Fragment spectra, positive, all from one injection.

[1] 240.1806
strong (>30%): 89.0597 [C4H9O2+] 133.0858 195.1225 [C8H19O5+ (C2H7N lost)]
medium (5-30%): 107.0701 [C4H11O3+ (piece *OCCOCCO)] 177.1119 [C8H17O4+ (C2H9NO lost)]
weak (<5%): 151.0964 [C6H15O4+ (piece *OCCOCCOCCO)]
Likely 3,6,9,12-Tetraoxatetradecan-1-ol, CCOCCOCCOCCOCCO (C10H22O5, [M+NH4]+). Class: Organooxygen compounds. Retention time: 36 s.
Structure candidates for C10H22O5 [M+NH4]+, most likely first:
  0.73 3,6,9,12-Tetraoxatetradecan-1-ol, CCOCCOCCOCCOCCO
  0.27 other

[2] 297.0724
strong (>30%): 279.0615 [C13H15N2OS2+ (H2O lost)] 297.0721 [precursor]
medium (5-30%): 126.0371 [C6H8NS+] 134.0598 [C8H8NO+] 201.1017 [C12H13N2O+ (CH4OS2 lost)] 232.9279 233.0741 [C12H13N2OS+ (CH4OS lost)] 245.0739 [C13H13N2OS+ (H4OS lost)] 246.0819
weak (<5%): 187.0866 [C11H11N2O+] 250.9382
Best ion formula, uncertain: C13H17N2O2S2+. Retention time: 102 s.

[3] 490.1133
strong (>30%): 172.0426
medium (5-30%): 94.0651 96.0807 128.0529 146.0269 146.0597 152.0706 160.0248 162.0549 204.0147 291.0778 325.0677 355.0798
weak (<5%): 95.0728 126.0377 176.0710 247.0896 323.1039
Candidate ion formulas, none certain: C18H24N3O11S+ (93% of fragment height). Fragments with one fitting formula: 152.0706 C8H10NO2+, 96.0807 C6H10N+, 94.0651 C6H8N+. Retention time: 110 s.

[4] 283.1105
strong (>30%): 233.0742 [C12H13N2OS+ (CH6O2 lost)] 251.0844 [C12H15N2O2S+ (CH4O lost)] 265.1001 [C13H17N2O2S+ (H2O lost)] 283.1101 [precursor]
medium (5-30%): 134.0598 [C8H8NO+] 175.0866 [C10H11N2O+] 190.0320 [C10H8NOS+ (C3H11NO2 lost)] 208.0424 [C10H10NO2S+ (C3H9NO lost)] 231.0589 [C12H11N2OS+ (CH8O2 lost)]
weak (<5%): 81.0570 91.0209 112.0210 112.9966 189.1017 222.0562 233.0515 251.1083 265.0448
Likely formula C13H18N2O3S ([M+H]+, ion C13H19N2O3S+). Retention time: 110 s.

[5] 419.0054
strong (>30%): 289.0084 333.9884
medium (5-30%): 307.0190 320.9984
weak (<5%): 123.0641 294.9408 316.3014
Likely iron adduct ion: FeC17H15O9+. Retention time: 116 s.

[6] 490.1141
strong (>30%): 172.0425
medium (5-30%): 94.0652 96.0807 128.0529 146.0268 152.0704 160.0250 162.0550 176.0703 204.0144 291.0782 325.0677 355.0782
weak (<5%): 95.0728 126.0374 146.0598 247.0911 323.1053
Fragments with one fitting formula: 96.0807 C6H10N+, 94.0652 C6H8N+. Retention time: 117 s.

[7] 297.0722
strong (>30%): 297.0719 [precursor]
medium (5-30%): 126.0370 [C6H8NS+] 233.0740 [C12H13N2OS+ (CH4OS lost)] 245.0741 [C13H13N2OS+ (H4OS lost)] 279.0616 [C13H15N2OS2+ (H2O lost)]
weak (<5%): 85.0107 [C4H5S+] 134.0595 [C8H8NO+] 160.0427 187.0865 [C11H11N2O+] 201.1022 [C12H13N2O+ (CH4OS2 lost)] 204.9336 213.1016 231.0591 232.9279 246.0821 250.9382
Best ion formula, uncertain: C13H17N2O2S2+. Retention time: 118 s.

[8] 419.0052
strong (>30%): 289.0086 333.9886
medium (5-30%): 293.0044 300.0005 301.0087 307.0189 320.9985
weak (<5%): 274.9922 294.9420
Likely iron adduct ion: FeC17H15O9+. Retention time: 121 s.

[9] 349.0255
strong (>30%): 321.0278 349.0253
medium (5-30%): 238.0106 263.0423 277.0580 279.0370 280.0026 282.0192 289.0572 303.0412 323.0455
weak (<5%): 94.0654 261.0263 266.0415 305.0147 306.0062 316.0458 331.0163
Fragments with one fitting formula: 94.0654 C6H8N+. Retention time: 122 s.

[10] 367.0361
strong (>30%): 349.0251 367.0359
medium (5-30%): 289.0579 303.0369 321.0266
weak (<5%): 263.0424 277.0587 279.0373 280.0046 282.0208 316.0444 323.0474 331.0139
Candidate ion formulas, none certain: C16H12N2NaO5S+ (88% of fragment height); C16H10F3N2O3S+ (100% of fragment height). Mass differences fit H2O to 349.0251. Retention time: 123 s.

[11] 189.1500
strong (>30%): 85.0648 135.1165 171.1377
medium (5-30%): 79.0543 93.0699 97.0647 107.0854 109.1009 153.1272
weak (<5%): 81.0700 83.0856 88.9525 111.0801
Fragments with one fitting formula: 135.1165 C10H15+, 85.0648 C5H9O+. Retention time: 123 s.

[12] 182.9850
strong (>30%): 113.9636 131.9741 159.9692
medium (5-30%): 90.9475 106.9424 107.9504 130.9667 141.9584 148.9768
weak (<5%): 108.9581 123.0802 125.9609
Reads as inorganic or metal-containing ion. Retention time: 125 s.

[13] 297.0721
strong (>30%): 222.0040 [C10H8NOS2+ (C3H9NO lost)]
medium (5-30%): 137.0053 [C7H5OS+] 190.0320 [C10H8NOS+] 191.0396 [C10H9NOS+•] 192.0475 [C10H10NOS+] 208.0425 [C10H10NO2S+ (C3H7NS lost)] 279.0611 [C13H15N2OS2+ (H2O lost)] 297.0720 [precursor]
weak (<5%): 178.0310 232.9283 250.9382
Best ion formula, uncertain: C13H17N2O2S2+. Retention time: 125 s.

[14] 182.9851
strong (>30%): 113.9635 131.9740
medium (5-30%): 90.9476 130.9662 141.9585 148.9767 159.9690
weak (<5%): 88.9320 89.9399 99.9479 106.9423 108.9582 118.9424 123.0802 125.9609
Reads as inorganic or metal-containing ion. Retention time: 130 s.

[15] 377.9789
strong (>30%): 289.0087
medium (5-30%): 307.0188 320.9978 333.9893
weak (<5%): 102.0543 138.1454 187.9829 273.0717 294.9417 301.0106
Candidate ion formulas, none certain: C16H13BrNO3S+ (79% of fragment height). Mass differences fit CO2 to 333.9893. Retention time: 132 s.

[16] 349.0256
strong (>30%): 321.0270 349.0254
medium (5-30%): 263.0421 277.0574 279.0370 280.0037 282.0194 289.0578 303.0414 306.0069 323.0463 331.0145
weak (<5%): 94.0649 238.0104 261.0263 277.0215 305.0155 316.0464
Mass differences fit H2O to 331.0145. Fragments with one fitting formula: 94.0649 C6H8N+. Retention time: 133 s.

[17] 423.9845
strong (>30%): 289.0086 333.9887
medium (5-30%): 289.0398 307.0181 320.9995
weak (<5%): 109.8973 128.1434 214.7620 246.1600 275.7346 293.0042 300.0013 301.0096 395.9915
Candidate ion formulas, none certain: C17H15BrNO5S+ (72% of fragment height). Retention time: 133 s.

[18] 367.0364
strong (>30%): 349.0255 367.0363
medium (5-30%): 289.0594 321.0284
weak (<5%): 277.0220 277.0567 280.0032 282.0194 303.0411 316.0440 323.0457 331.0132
Candidate ion formulas, none certain: C16H12N2NaO5S+ (82% of fragment height). Mass differences fit H2O to 349.0255. Retention time: 133 s.

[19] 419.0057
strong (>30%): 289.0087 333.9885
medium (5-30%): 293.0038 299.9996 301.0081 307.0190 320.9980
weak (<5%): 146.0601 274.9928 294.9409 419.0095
Likely iron adduct ion: FeC17H15O9+. Retention time: 134 s.

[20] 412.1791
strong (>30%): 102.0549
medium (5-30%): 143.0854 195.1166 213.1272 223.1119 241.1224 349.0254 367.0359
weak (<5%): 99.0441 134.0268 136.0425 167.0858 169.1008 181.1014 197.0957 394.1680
Candidate ion formulas, none certain: C20H30NO6S+ (89% of fragment height). If right, neutral C20H29NO6S, [M+H]+. Assuming C20H30NO6S+: assigned ions: 241.1224 C16H17O2+, 223.1119 C16H15O+, 213.1272 C15H17O+, 195.1166 C15H15+, 143.0854 C11H11+, 102.0549 C4H8NO2+. Retention time: 135 s.

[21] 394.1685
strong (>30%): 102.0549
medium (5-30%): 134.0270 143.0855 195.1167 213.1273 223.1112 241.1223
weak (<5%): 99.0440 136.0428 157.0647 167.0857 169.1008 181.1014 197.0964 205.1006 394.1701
Candidate ion formulas, none certain: C20H28NO5S+ (100% of fragment height). If right, neutral C20H27NO5S, [M+H]+. Assuming C20H28NO5S+: assigned ions: 241.1223 C16H17O2+, 223.1112 C16H15O+, 213.1273 C15H17O+, 195.1167 C15H15+, 181.1014 C14H13+, 143.0855 C11H11+, 134.0270 C4H8NO2S+, 102.0549 C4H8NO2+. Retention time: 136 s.

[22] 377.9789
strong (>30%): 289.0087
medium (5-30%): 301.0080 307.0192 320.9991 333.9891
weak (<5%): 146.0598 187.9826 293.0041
Candidate ion formulas, none certain: C16H13BrNO3S+ (74% of fragment height). Mass differences fit CO2 to 333.9891. Retention time: 137 s.

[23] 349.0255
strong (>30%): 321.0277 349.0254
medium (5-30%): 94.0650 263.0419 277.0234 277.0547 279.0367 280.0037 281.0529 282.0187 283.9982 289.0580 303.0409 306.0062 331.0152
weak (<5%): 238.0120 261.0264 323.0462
Mass differences fit H2O to 331.0152. Fragments with one fitting formula: 94.0650 C6H8N+. Retention time: 138 s.

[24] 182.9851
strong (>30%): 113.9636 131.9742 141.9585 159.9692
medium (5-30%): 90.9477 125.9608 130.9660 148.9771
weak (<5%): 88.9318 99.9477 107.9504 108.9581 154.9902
Reads as inorganic or metal-containing ion. Retention time: 143 s.

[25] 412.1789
strong (>30%): 102.0549 [C4H8NO2+]
medium (5-30%): 134.0268 [C4H8NO2S+] 143.0855 [C11H11+] 181.1009 [C14H13+] 195.1166 [C15H15+] 197.0961 [C14H13O+] 213.1273 [C15H17O+] 223.1114 [C16H15O+] 241.1220 [C16H17O2+] 367.0356 376.1594 [C20H26NO4S+ (2 H2O lost)] 394.1672 [C20H28NO5S+ (H2O lost)]
weak (<5%): 99.0440 129.0697 167.0855 169.1010 259.1322 349.0248
Best ion formula, uncertain: C20H30NO6S+. This scan alone may not settle the call. Retention time: 143 s.

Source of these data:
Sample origin: Pseudomonas
Acquired on: Q Exactive
Fraction: 5
Title: Fractions Pseudomonas
Tags: Bioactivity guided fractionation
